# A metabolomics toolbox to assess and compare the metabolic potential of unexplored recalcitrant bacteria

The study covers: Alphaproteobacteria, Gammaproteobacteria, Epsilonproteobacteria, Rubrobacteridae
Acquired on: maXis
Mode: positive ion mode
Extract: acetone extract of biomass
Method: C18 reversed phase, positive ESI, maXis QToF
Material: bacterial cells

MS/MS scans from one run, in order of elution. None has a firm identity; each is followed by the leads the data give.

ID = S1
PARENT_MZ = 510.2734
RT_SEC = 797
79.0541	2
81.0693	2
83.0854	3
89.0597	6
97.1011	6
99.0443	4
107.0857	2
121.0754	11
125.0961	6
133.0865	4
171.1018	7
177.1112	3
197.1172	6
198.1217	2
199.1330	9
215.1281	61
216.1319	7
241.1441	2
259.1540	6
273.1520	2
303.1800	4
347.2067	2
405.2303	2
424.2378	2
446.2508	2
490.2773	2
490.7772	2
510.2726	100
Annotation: Small ions: 171.1018 C9H15O3+, 133.0865 C6H13O3+, 125.0961 C8H13O+, 121.0754 C7H9N2+, 99.0443 C5H7O2+, 97.1011 C7H13+, 89.0597 C4H9O2+, 83.0854 C6H11+.

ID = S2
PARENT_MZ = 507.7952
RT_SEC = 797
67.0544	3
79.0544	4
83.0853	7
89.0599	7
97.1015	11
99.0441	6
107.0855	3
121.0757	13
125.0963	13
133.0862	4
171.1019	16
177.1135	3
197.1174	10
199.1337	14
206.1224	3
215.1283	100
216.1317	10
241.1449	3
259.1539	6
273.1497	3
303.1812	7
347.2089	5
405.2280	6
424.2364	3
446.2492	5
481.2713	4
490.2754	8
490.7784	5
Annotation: Small ions: 171.1019 C9H15O3+, 125.0963 C8H13O+, 121.0757 C7H9N2+, 99.0441 C5H7O2+, 97.1015 C7H13+, 89.0599 C4H9O2+, 83.0853 C6H11+.

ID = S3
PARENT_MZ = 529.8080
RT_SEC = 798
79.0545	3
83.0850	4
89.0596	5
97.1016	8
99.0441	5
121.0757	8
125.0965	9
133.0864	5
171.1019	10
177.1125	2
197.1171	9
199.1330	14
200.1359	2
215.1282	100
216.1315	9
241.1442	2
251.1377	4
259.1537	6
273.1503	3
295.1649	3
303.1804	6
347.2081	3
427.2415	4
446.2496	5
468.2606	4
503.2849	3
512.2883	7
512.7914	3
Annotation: Small ions: 171.1019 C9H15O3+, 125.0965 C8H13O+, 121.0757 C7H9N2+, 97.1016 C7H13+, 89.0596 C4H9O2+.

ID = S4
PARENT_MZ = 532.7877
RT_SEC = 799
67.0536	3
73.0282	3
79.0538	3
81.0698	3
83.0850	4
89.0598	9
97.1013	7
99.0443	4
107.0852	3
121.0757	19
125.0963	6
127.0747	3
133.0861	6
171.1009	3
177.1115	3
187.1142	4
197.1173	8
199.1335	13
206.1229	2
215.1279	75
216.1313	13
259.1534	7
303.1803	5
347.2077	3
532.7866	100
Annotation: Small ions: 133.0861 C6H13O3+, 125.0963 C8H13O+, 121.0757 C7H9N2+, 99.0443 C5H7O2+, 97.1013 C7H13+, 89.0598 C4H9O2+.

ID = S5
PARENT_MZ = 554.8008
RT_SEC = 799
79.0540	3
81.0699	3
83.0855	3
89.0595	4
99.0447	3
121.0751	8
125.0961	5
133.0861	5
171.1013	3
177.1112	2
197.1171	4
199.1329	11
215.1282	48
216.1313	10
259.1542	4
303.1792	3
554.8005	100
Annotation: Small ions: 133.0861 C6H13O3+, 125.0961 C8H13O+, 99.0447 C5H7O2+, 89.0595 C4H9O2+, 83.0855 C6H11+, 81.0699 C6H9+, 79.0540 C6H7+.

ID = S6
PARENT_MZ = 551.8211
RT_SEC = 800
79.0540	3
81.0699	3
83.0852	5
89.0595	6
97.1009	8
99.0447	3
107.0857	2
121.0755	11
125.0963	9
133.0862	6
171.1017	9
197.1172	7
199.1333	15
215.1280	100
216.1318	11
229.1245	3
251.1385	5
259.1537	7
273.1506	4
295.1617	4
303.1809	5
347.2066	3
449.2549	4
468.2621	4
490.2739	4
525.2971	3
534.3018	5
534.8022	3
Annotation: Small ions: 171.1017 C9H15O3+, 133.0862 C6H13O3+, 125.0963 C8H13O+, 121.0755 C7H9N2+, 97.1009 C7H13+, 89.0595 C4H9O2+, 83.0852 C6H11+.

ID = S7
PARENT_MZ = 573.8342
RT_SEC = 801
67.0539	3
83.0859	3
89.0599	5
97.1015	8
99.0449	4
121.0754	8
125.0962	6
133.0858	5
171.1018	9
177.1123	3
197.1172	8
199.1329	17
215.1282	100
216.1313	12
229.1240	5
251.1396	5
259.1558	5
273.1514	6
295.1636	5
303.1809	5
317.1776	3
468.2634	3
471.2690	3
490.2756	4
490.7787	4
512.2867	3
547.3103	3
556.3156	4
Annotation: Small ions: 171.1018 C9H15O3+, 125.0962 C8H13O+, 121.0754 C7H9N2+, 97.1015 C7H13+, 89.0599 C4H9O2+.

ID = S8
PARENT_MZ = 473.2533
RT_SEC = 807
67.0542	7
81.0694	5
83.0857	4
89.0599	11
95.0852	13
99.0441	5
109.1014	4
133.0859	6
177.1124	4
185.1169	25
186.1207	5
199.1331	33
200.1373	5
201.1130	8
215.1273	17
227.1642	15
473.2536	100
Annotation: Tentative formulas, best first: C27H37O7+, score 0.89. Assuming C27H37O7+: fragment formulas: 227.1642 C13H23O3+, 215.1273 C11H19O4+, 201.1130 C10H17O4+, 199.1331 C11H19O3+, 185.1169 C10H17O3+, 109.1014 C8H13+, 99.0441 C5H7O2+, 95.0852 C7H11+, 83.0857 C6H11+, 81.0694 C6H9+, 67.0542 C5H7+.

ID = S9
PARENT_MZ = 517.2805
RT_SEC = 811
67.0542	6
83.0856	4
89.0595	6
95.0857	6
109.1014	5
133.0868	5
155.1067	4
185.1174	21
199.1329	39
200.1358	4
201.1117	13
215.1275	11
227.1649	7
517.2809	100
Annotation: Tentative formulas, best first: C29H41O8+, score 0.86. Top candidate: [M+H]+ of C29H40O8. Assuming C29H41O8+: fragment formulas: 227.1649 C13H23O3+, 215.1275 C11H19O4+, 201.1117 C10H17O4+, 199.1329 C11H19O3+, 185.1174 C10H17O3+, 155.1067 C9H15O2+, 109.1014 C8H13+, 95.0857 C7H11+, 83.0856 C6H11+, 67.0542 C5H7+.

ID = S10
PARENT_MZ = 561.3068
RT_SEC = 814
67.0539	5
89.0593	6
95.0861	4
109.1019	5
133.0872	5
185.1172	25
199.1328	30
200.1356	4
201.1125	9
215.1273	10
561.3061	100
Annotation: Tentative formulas, best first: C31H45O9+, score 0.80. Top candidate: [M+H]+ of C31H44O9. Assuming C31H45O9+: peaks explained: 215.1273 C11H19O4+, 201.1125 C10H17O4+, 199.1328 C11H19O3+, 185.1172 C10H17O3+, 109.1019 C8H13+, 95.0861 C7H11+, 67.0539 C5H7+.

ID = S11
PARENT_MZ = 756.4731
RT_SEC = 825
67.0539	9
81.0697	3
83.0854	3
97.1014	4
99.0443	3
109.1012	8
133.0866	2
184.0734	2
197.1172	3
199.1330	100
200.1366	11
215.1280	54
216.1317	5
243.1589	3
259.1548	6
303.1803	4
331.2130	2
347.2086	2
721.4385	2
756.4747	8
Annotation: Small ions: 109.1012 C8H13+, 67.0539 C5H7+.

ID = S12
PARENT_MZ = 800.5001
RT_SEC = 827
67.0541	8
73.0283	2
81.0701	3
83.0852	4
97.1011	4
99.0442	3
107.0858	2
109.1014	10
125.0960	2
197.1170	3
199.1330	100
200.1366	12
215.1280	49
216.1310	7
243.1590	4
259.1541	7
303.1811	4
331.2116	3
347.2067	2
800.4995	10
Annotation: Small ions: 109.1014 C8H13+, 67.0541 C5H7+.

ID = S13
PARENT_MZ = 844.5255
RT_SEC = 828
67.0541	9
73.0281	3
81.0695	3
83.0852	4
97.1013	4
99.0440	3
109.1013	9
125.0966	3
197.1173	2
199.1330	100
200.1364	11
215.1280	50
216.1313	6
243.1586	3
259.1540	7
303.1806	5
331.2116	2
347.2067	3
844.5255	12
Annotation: Small ions: 109.1013 C8H13+, 67.0541 C5H7+.

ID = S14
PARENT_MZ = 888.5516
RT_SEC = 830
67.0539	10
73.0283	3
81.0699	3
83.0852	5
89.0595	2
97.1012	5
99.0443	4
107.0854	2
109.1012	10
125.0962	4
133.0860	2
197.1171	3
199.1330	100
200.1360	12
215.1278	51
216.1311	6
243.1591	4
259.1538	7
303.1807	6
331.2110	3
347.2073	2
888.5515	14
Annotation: Small ions: 109.1012 C8H13+, 67.0539 C5H7+.

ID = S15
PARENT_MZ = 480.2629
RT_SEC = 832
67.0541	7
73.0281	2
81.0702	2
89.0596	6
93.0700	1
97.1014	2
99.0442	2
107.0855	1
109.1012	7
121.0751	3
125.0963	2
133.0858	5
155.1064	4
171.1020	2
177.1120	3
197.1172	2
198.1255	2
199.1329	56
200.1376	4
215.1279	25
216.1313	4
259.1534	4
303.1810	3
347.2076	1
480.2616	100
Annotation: Small ions: 133.0858 C6H13O3+, 109.1012 C8H13+, 89.0596 C4H9O2+, 67.0541 C5H7+.

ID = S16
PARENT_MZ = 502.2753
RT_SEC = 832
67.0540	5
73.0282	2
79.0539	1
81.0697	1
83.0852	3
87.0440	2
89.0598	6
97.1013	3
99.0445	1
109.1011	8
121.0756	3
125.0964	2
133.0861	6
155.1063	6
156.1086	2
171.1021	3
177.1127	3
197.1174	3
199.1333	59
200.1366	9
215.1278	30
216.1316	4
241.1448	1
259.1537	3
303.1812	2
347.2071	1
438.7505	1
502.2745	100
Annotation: Small ions: 171.1021 C9H15O3+, 133.0861 C6H13O3+, 121.0756 C7H9N2+, 109.1011 C8H13+, 89.0598 C4H9O2+, 67.0540 C5H7+. Tentative formulas, best first: C23H40N3O9+, score 0.11.

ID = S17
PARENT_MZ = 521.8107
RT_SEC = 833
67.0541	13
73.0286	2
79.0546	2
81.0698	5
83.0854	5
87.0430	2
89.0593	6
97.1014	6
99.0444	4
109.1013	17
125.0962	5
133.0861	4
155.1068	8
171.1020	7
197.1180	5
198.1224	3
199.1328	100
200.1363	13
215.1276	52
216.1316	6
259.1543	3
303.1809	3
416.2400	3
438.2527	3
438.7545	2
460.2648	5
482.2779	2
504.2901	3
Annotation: Small ions: 171.1020 C9H15O3+, 155.1068 C9H15O2+, 109.1013 C8H13+, 97.1014 C7H13+, 89.0593 C4H9O2+, 81.0698 C6H9+, 67.0541 C5H7+.

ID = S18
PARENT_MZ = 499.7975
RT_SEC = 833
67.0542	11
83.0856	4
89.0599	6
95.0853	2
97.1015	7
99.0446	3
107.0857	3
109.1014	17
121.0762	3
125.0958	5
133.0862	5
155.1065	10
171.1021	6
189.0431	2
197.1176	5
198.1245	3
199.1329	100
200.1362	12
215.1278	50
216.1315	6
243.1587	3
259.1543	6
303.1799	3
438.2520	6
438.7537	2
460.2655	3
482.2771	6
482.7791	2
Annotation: Small ions: 171.1021 C9H15O3+, 155.1065 C9H15O2+, 109.1014 C8H13+, 97.1015 C7H13+, 89.0599 C4H9O2+, 67.0542 C5H7+.

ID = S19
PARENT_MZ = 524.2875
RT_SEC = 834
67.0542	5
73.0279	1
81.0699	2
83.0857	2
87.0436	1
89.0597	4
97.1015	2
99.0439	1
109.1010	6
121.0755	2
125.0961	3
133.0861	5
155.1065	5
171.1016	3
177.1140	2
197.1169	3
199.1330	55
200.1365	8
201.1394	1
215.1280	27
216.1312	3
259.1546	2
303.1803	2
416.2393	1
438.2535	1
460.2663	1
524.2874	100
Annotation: Small ions: 171.1016 C9H15O3+, 155.1065 C9H15O2+, 133.0861 C6H13O3+, 125.0961 C8H13O+, 109.1010 C8H13+, 89.0597 C4H9O2+, 67.0542 C5H7+.
